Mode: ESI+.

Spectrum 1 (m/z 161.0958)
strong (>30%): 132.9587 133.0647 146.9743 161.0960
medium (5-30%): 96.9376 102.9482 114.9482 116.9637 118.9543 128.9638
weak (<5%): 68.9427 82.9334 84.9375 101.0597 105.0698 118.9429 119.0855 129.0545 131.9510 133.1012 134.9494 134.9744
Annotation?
Ion formula C11H13O+; adduct and structure open. Much of the strong signal is not assigned to this ion. Observed at 25.4 min.

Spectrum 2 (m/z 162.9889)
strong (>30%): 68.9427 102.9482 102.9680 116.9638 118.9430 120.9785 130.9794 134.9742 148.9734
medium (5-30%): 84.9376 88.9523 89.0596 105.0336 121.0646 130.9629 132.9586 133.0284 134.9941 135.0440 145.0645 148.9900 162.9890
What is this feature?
Reads as inorganic or metal-containing ion. Observed at 25.4 min.

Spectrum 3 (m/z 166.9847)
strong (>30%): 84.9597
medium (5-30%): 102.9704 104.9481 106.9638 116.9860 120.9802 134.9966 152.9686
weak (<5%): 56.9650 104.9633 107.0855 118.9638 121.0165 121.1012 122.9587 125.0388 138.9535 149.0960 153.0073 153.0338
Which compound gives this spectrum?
Reads as inorganic or metal-containing ion. Observed at 25.5 min.

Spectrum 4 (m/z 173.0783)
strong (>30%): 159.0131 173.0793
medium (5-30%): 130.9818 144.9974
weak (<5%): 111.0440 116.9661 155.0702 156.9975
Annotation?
Best ion formula, uncertain: C6H14NaO4+. Another ion of the same compound would help confirm this. Much of the strong signal is not assigned to this ion. Observed at 25.5 min.

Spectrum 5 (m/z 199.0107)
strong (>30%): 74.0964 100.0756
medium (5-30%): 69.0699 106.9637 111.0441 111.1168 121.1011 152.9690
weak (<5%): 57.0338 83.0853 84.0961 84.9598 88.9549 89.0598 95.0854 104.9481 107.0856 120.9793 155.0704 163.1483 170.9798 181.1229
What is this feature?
Probably not a sample metabolite as such: nickel adduct ion, NiC4H13O5+. Observed at 25.5 min.

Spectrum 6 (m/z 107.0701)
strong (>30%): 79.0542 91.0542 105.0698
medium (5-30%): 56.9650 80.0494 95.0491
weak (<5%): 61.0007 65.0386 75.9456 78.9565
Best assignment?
Best ion formula, uncertain: C4H11O3+. This spectrum alone may not be enough to confirm it. Observed at 25.5 min.

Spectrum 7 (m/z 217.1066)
strong (>30%): 155.0701 [C8H11O3+ loss of C2H6O2] 173.0807 [C8H13O4+ loss of C2H4O] 217.1056 [C10H17O5+ (precursor)]
medium (5-30%): 89.0596 [C4H9O2+ loss of C6H8O3] 101.0597 [C5H9O2+ loss of C5H8O3] 111.0440 [C6H7O2+ loss of C4H10O3] 129.0545 [C6H9O3+ loss of C4H8O2] 199.0963 [C10H15O4+ loss of H2O]
weak (<5%): 55.0544 83.0491 [C5H7O+ loss of C5H10O4] 83.0855 [C6H11+ loss of C4H6O5] 85.0648 87.0440 102.0548 127.0752 189.0865
Annotation?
[M+H]+ of C10H16O5; a weak lead is Lactone G (AA-DEG), O=C1CCCCC(=O)OCCOCCO1 or something close to it. Observed at 25.5 min.
Ranked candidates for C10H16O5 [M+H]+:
- 31% Lactone G (AA-DEG), O=C1CCCCC(=O)OCCOCCO1
- 69% none of these

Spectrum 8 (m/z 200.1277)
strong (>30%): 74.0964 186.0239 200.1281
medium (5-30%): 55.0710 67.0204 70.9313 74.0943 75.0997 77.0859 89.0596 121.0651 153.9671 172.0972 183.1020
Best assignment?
Best ion formula, uncertain: C10H18NO3+. Observed at 25.5 min.

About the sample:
Instrument: Q Exactive HF
Material: river surface water
Method: LC-HRMS Q Exactive HF, positive mode
Extract: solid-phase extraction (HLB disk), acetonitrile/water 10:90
Setting: river, Luxembourg monitoring
Data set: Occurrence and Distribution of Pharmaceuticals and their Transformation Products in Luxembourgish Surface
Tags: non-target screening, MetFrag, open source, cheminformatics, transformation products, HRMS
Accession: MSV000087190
